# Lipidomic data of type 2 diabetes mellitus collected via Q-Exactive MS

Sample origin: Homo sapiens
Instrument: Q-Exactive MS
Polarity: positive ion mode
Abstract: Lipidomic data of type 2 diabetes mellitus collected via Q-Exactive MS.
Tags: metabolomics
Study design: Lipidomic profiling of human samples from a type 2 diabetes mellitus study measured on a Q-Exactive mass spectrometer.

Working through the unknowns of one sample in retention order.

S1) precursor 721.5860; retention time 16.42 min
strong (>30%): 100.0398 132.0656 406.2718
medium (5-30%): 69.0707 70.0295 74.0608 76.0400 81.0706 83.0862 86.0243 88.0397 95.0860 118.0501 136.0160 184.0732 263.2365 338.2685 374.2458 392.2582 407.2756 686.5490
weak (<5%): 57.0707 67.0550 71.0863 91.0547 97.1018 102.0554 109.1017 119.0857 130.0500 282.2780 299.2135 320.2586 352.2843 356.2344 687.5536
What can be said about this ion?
Fragments with one fitting formula: 132.0656 C5H10NO3+, 118.0501 C4H8NO3+, 100.0398 C4H6NO2+, 95.0860 C7H11+, 88.0397 C3H6NO2+, 86.0243 C3H4NO2+, 83.0862 C6H11+, 81.0706 C6H9+, 76.0400 C2H6NO2+, 74.0608 C3H8NO+, 70.0295 C3H4NO+, 69.0707 C5H9+.

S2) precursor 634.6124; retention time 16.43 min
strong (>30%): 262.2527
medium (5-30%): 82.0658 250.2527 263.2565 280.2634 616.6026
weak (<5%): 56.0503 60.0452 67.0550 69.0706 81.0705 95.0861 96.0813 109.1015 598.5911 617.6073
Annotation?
The ion is C41H80NO3+.

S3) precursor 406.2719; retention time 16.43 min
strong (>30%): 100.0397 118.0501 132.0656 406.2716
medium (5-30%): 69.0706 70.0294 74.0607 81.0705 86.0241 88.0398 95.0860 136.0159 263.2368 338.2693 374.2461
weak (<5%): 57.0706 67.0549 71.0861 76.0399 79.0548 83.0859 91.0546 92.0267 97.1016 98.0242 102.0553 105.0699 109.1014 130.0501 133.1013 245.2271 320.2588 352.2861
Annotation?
Candidate ion formulas, none certain: C20H41NO5P+ (score 0.26, explains 97%). Losses from the precursor: CH4O to 374.2461. Fragments with one fitting formula: 132.0656 C5H10NO3+, 118.0501 C4H8NO3+, 100.0397 C4H6NO2+, 95.0860 C7H11+, 88.0398 C3H6NO2+, 86.0241 C3H4NO2+, 81.0705 C6H9+, 74.0607 C3H8NO+, 70.0294 C3H4NO+, 69.0706 C5H9+.

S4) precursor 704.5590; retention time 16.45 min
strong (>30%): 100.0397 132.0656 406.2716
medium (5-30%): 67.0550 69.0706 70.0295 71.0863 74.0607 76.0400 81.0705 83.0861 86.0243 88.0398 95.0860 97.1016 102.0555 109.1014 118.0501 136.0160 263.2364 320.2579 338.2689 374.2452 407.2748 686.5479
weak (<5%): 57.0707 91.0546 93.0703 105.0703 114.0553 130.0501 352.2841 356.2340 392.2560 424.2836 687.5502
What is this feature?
Candidate ion formulas, none certain: C41H74N3O6+ (score 0.20, explains 93%). Fragments with one fitting formula: 132.0656 C5H10NO3+, 118.0501 C4H8NO3+, 109.1014 C8H13+, 102.0555 C4H8NO2+, 100.0397 C4H6NO2+, 97.1016 C7H13+, 95.0860 C7H11+, 88.0398 C3H6NO2+, 86.0243 C3H4NO2+, 83.0861 C6H11+, 81.0705 C6H9+, 76.0400 C2H6NO2+, 74.0607 C3H8NO+, 71.0863 C5H11+, 70.0295 C3H4NO+, 69.0706 C5H9+, 67.0550 C5H7+.

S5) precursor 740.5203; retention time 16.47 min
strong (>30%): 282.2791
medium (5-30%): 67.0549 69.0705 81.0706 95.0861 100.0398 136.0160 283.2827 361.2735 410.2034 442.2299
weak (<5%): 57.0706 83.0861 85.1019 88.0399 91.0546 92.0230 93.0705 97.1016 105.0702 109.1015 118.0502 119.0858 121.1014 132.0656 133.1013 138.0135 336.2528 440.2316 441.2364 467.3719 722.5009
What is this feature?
Best ion formula, uncertain: C41H75NO8P+.

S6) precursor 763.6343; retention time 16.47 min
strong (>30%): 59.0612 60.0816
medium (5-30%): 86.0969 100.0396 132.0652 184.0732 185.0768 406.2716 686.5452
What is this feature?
Best ion formula, uncertain: C49H83N2O4+. Another ion of the same compound would help confirm this.
Peak formulas, by exact mass: m/z 184.0732 C9H12O4+• | m/z 132.0652 C5H10NO3+ | m/z 100.0396 C4H6NO2+ | m/z 86.0969 C5H12N+ | m/z 60.0816 C3H10N+ | m/z 59.0612 C2H7N2+

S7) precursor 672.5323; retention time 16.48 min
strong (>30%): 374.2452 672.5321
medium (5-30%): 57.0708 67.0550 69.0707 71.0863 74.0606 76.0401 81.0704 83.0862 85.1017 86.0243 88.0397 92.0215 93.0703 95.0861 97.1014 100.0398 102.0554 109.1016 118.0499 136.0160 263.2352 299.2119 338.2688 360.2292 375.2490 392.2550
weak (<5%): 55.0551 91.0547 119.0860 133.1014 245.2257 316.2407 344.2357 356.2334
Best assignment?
Candidate ion formulas, none certain: C40H70N3O5+ (score 0.10, explains 87%). Fragments with one fitting formula: 118.0499 C4H8NO3+, 109.1016 C8H13+, 102.0554 C4H8NO2+, 100.0398 C4H6NO2+, 97.1014 C7H13+, 95.0861 C7H11+, 93.0703 C7H9+, 88.0397 C3H6NO2+, 86.0243 C3H4NO2+, 85.1017 C6H13+, 83.0862 C6H11+, 81.0704 C6H9+, 76.0401 C2H6NO2+, 74.0606 C3H8NO+, 71.0863 C5H11+, 69.0707 C5H9+, 67.0550 C5H7+.

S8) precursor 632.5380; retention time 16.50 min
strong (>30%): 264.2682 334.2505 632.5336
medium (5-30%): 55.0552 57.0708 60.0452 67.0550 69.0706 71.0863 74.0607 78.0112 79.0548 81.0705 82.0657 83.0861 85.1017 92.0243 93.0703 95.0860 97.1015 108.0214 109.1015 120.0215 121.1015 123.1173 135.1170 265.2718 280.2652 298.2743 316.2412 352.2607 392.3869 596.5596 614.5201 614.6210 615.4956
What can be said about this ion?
Fragments with one fitting formula: 135.1170 C10H15+, 123.1173 C9H15+, 121.1015 C9H13+, 109.1015 C8H13+, 97.1015 C7H13+, 95.0860 C7H11+, 93.0703 C7H9+, 92.0243 C4H2N3+, 85.1017 C6H13+, 83.0861 C6H11+, 82.0657 C5H8N+, 81.0705 C6H9+, 79.0548 C6H7+, 74.0607 C3H8NO+, 71.0863 C5H11+, 69.0706 C5H9+, 67.0550 C5H7+.

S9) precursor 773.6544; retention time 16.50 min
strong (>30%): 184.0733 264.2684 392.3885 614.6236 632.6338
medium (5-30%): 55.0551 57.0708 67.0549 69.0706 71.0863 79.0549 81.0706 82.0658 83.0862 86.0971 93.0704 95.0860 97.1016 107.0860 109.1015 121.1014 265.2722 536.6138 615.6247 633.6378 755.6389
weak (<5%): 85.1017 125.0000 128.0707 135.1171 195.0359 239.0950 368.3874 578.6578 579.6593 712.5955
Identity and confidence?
The ion is C44H90N2O6P+.

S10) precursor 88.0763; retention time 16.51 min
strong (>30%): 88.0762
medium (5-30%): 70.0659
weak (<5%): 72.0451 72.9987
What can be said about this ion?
The ion is C4H10NO+.
Peak formulas, by exact mass: m/z 88.0762 precursor | m/z 72.0451 C3H6NO+ loss of CH4 | m/z 70.0659 C4H8N+ loss of H2O
Candidates, with the chance of each: Diethanolamine, OCCNCCO as [M+H-H2O]+, p=0.28 | 1,2-dimethylaziridin-2-ol, CN1CC1(C)O as [M+H]+, p=0.05 | 2-(1-Aziridinyl)ethanol, OCCN1CC1 as [M+H]+, p=0.04 | none of these, p=0.63

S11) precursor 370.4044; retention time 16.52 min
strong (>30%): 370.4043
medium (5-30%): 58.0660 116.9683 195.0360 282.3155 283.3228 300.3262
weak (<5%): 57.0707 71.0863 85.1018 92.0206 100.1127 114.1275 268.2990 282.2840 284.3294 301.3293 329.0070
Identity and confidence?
The ion is C24H52NO+.

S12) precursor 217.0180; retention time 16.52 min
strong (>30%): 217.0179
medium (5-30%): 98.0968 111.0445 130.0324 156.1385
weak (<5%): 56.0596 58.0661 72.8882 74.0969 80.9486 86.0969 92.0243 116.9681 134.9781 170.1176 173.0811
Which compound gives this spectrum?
Likely inorganic or metal-containing ion. This scan alone may not settle the call.

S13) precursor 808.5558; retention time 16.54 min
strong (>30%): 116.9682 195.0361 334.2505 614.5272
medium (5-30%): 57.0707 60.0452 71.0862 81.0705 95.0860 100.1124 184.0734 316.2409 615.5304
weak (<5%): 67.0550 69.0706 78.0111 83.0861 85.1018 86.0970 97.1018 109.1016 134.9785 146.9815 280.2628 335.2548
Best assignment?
Fragments with one fitting formula: 100.1124 C6H14N+, 95.0860 C7H11+, 81.0705 C6H9+, 71.0862 C5H11+.

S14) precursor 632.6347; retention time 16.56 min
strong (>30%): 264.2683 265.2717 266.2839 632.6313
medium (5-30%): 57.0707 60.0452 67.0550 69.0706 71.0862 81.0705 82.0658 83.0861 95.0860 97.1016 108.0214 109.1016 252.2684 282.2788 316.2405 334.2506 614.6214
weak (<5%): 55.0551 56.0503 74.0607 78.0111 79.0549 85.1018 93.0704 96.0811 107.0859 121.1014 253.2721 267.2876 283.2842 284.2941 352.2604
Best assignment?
The ion is C42H82NO2+.

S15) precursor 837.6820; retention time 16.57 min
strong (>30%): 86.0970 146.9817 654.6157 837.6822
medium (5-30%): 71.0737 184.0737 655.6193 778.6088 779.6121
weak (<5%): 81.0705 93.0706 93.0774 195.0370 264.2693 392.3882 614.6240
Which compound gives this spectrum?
The ion is C47H95N2NaO6P+.
